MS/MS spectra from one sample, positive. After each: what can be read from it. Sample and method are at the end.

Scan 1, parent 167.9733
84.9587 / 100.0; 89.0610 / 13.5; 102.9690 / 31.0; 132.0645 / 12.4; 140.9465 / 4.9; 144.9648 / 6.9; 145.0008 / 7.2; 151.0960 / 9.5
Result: Reads as inorganic or metal-containing ion. RT 1.2 min.

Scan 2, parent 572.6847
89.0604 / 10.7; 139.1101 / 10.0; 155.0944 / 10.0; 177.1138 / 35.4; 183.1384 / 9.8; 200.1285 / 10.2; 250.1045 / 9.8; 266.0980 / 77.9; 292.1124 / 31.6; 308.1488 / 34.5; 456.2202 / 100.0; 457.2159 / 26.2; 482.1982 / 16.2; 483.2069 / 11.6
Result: Small ions: 89.0604 C4H9O2+. RT 4.5 min.

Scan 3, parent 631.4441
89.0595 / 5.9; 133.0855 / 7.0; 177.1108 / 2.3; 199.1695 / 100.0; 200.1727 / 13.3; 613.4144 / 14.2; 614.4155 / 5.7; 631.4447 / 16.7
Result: Small ions: 89.0595 C4H9O2+. Tentative formulas, best first: C35H59N4O6+ (71% of fragment height); C40H59N2O4+ (80% of fragment height). RT 5.6 min.

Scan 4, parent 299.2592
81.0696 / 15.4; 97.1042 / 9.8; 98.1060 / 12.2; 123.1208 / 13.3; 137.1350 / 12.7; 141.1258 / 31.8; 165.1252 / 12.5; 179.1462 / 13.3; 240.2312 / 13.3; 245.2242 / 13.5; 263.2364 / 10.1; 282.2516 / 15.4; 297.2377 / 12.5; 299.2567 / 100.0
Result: Composition C18H35O3+; not identified further. A better scan would help confirm this. RT 6.6 min.

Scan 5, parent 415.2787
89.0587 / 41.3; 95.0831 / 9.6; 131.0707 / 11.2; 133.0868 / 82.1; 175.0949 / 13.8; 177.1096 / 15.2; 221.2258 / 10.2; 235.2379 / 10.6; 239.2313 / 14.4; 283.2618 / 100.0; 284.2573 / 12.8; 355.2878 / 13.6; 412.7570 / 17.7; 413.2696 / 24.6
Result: Small ions: 131.0707 C6H11O3+, 89.0587 C4H9O2+. Often a marker: 89.0587 (polyethylene glycol unit); isomers are possible. RT 7.4 min.

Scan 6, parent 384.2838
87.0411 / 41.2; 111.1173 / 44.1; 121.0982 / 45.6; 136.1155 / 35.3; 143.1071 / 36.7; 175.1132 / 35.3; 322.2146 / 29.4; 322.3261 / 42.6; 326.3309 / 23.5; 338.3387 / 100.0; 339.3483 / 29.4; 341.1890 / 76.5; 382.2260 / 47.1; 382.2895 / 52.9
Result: Small ions: 143.1071 C8H15O2+, 111.1173 C8H15+. RT 9.6 min.

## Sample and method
Organism: Homo sapiens
Instrument: maXis impact HD
Preparation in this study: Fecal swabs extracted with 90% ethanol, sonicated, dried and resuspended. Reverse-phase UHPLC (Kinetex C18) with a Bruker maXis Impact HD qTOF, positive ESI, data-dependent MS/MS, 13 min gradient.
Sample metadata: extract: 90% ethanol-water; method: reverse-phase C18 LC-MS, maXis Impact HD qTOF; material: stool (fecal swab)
Project: American Gut Phase 1 - Metabolomics
MassIVE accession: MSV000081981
